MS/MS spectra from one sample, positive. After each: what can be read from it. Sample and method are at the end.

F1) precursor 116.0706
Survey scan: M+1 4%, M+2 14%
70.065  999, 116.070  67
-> Likely formula C5H9NO2 ([M+H]+, ion C5H10NO2+). Likely class: Carboxylic acids and derivatives. Confidence 0.77. Retention 473 s. CE 35.
Annotated peaks: m/z 70.065 C4H8N+ (loss of CH2O2); m/z 116.070 C5H10NO2+ (precursor)
Candidates for C5H9NO2 [M+H]+, with the chance of each: 32% Proline, O=C(O)C1CCCN1; 68% something else

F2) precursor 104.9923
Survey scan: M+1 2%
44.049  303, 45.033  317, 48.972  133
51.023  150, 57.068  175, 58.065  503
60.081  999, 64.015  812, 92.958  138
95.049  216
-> Unknown. Retention 473 s. CE 35.

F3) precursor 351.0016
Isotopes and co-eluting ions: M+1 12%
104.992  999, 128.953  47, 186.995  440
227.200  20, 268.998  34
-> Likely salt cluster ion: C8H12O8Na5+. Confidence 0.97. Retention 474 s. CE 35.

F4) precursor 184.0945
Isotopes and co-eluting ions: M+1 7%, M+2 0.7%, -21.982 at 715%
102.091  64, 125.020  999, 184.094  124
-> [M+Na]+ of C7H15NO3; best candidate, uncertain: Carnitine, C[N+](C)(C)CC(O)CC(=O)O. This scan alone may not settle the call. Confidence 0.67. Retention 474 s. CE 35.
Annotated peaks: m/z 102.091 C5H12NO+ (loss of C2H3NaO2); m/z 125.020 C4H6NaO3+ (loss of C3H9N); m/z 184.094 C7H15NNaO3+ (precursor)
Candidates for C7H16NO3 [M+Na]+, with the chance of each: 67% Carnitine, C[N+](C)(C)CC(O)CC(=O)O; 33% something else

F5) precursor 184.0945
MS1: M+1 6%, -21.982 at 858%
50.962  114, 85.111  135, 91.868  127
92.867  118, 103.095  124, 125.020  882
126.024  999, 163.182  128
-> The ion is C7H15NNaO3+. Another ion of the same compound would help confirm this. Much of the strong signal is not assigned to this ion. Retention 475 s. CE 35.

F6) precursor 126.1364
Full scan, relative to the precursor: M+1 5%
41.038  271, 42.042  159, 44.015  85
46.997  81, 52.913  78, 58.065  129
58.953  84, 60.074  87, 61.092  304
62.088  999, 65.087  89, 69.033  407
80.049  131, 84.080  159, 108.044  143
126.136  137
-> Unknown. Retention 475 s. CE 35.

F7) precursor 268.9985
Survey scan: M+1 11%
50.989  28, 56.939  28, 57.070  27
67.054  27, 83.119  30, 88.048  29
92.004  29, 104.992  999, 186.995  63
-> Likely salt cluster ion: C6H9O6Na4+. Confidence 0.97. Retention 476 s. CE 35.

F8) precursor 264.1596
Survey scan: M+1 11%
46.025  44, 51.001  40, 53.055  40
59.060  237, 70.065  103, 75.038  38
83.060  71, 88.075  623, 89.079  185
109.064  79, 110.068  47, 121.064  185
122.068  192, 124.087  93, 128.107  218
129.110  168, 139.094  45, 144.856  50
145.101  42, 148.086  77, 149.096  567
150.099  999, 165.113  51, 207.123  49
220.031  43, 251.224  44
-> Likely formula C15H21NO3 ([M+H]+, ion C15H22NO3+). Much of the strong signal is not assigned to this ion. Retention 477 s. CE 35.

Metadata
Sample origin: Homo sapiens
Instrument: Thermo Orbitrap Fusion Lumos Tribrid
Sample metadata: treatment: CD19 CAR T cell therapy; material: bone marrow serum; method: HILIC positive; time: day 28 after CAR T infusion; clinical group: leukemia, long-term responder to CD19 CAR T therapy; sample source: Bone marrow serum
Study: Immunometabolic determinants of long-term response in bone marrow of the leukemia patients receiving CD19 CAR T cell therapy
